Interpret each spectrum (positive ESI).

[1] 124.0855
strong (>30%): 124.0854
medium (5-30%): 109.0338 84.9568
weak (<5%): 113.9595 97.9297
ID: Ion formula probably C6H10N3+. This scan alone may not settle the call. Eluted at 9.2 min.

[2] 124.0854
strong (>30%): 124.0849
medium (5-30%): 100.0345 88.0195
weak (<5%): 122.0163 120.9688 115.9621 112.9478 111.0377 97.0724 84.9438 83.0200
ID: The ion is C6H10N3+. This scan alone may not settle the call. Eluted at 9.2 min.

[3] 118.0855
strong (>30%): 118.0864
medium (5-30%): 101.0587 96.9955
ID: The ion is C5H12NO2+. This scan alone may not settle the call. Eluted at 9.2 min.

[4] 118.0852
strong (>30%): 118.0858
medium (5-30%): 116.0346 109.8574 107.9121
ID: Ion formula probably C5H12NO2+. Eluted at 9.2 min.

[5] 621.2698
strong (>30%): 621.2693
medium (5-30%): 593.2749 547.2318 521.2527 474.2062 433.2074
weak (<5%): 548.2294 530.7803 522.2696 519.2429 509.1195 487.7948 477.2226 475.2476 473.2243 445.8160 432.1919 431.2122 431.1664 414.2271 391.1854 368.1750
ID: Mass differences fit CO to 593.2749. No confident formula. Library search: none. Eluted at 9.2 min.

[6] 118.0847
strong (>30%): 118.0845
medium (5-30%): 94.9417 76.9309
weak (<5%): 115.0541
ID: The ion is C5H12NO2+. This scan alone may not settle the call. Eluted at 9.3 min.

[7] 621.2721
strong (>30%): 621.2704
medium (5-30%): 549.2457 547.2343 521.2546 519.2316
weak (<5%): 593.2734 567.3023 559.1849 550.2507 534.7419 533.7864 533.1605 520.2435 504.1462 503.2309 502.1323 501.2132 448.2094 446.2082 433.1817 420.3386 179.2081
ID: Mass differences fit CO to 593.2734. No confident formula. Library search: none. Eluted at 9.3 min.

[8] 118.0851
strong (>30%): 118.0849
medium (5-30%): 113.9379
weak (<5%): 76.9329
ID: Ion formula probably C5H12NO2+. This scan alone may not settle the call. Eluted at 9.5 min.

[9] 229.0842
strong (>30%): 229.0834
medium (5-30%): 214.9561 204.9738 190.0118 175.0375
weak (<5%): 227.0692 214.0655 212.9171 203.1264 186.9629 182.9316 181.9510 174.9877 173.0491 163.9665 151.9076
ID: The ion is C14H13O3+. This scan alone may not settle the call. Eluted at 9.5 min.

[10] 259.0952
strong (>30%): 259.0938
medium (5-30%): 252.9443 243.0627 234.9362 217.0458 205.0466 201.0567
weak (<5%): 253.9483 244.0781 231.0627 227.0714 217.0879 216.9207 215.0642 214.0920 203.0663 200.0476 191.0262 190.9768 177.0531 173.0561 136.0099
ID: The ion is C15H15O4+. This scan alone may not settle the call. Eluted at 9.6 min.

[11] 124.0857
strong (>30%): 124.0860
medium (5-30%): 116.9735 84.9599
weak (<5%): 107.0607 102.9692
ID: Ion formula probably C6H10N3+. Eluted at 9.7 min.

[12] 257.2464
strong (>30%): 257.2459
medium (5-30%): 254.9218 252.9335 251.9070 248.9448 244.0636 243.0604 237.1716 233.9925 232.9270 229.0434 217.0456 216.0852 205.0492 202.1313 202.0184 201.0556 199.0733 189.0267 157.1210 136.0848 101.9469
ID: Ion formula probably C16H33O2+. This scan alone may not settle the call. Some main peaks are unassigned, so the spectrum may be mixed. Eluted at 10.1 min.

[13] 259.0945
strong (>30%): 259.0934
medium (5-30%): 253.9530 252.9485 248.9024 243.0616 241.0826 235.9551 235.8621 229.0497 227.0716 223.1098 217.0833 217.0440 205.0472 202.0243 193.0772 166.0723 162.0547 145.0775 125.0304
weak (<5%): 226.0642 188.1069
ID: The ion is C15H15O4+. This scan alone may not settle the call. Eluted at 10.1 min.

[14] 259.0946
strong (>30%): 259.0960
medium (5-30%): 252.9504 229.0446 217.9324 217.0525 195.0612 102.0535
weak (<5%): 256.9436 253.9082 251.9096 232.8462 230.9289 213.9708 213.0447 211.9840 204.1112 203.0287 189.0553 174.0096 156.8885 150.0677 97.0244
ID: The ion is C15H15O4+. This scan alone may not settle the call. Eluted at 10.1 min.

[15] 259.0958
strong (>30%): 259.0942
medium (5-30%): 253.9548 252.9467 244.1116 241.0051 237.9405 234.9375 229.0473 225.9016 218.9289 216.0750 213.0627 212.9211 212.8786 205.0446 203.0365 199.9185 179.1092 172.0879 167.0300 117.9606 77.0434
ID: Ion formula probably C15H15O4+. This scan alone may not settle the call. Eluted at 10.2 min.

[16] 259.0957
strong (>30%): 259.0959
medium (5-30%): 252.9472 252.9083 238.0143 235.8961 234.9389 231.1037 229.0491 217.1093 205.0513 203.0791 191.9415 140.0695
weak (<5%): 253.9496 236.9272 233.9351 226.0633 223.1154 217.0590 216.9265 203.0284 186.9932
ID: The ion is C15H15O4+. This scan alone may not settle the call. Eluted at 10.2 min.

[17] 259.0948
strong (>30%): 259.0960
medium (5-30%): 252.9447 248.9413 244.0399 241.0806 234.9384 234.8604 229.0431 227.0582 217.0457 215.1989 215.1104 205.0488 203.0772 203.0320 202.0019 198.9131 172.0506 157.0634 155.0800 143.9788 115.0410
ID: Ion formula probably C15H15O4+. Eluted at 10.2 min.

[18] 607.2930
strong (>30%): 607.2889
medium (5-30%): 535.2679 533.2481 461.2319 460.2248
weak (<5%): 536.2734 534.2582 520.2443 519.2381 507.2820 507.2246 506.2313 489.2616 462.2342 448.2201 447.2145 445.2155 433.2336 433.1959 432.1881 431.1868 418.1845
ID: Likely formula C36H38N4O5 ([M+H]+, ion C36H39N4O5+). This scan alone may not settle the call. Confidence 0.74. Eluted at 10.2 min.
Annotated peaks: 431.1868 = C28H23N4O+; 432.1881 = C25H26N3O4+; 445.2155 = C32H29O2+; 460.2248 = C32H30NO2+; 461.2319 = C30H29N4O+; 462.2342 = C27H32N3O4+; 506.2313 = C33H32NO4+; 507.2246 = C32H31N2O4+; 519.2381 = C32H31N4O3+ (C4H8O2 lost); 520.2443 = C34H34NO4+ (C2H5N3O lost); 533.2481 = C33H33N4O3+ (C3H6O2 lost); 534.2582 = C35H36NO4+ (CH3N3O lost); 535.2679 = C33H35N4O3+ (C3H4O2 lost); 607.2889 = C36H39N4O5+ (precursor)

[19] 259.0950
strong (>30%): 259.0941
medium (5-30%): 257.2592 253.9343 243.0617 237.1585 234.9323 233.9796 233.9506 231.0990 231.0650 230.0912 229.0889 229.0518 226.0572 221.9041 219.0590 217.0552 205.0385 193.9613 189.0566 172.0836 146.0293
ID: Ion formula probably C15H15O4+. This scan alone may not settle the call. Eluted at 10.2 min.

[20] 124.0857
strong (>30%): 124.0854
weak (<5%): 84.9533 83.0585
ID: Ion formula probably C6H10N3+. This scan alone may not settle the call. Eluted at 10.3 min.

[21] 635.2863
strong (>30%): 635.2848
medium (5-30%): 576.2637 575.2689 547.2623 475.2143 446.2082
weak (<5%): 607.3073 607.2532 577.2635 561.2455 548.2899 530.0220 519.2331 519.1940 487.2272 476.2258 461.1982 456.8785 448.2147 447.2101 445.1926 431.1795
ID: Likely formula C37H38N4O6 ([M+H]+, ion C37H39N4O6+). This scan alone may not settle the call. Confidence 0.83. Eluted at 10.4 min.
Annotated peaks: 445.1926 = C35H25+; 519.1940 = C31H27N4O4+; 519.2331 = C32H31N4O3+; 547.2623 = C34H35N4O3+ (C3H4O3 lost); 548.2899 = C35H38N3O3+ (C2HNO3 lost); 561.2455 = C34H33N4O4+ (C3H6O2 lost); 577.2635 = C36H37N2O5+ (CH2N2O lost); 607.2532 = C35H35N4O6+ (C2H4 lost); 635.2848 = C37H39N4O6+ (precursor)

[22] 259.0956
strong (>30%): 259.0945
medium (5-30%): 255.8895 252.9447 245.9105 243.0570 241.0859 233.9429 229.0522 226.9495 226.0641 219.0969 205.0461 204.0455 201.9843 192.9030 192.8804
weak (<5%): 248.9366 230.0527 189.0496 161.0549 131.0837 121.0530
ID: Ion formula probably C15H15O4+. Eluted at 10.7 min.

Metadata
Source: Citrus sinensis
Instrument: maXis 4G
Preparation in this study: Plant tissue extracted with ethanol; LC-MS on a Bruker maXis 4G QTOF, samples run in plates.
Genotype: rootstock: Swingle
Material: Budwood
Strain: Valencia
Hlb disease rating: 5
Dataset: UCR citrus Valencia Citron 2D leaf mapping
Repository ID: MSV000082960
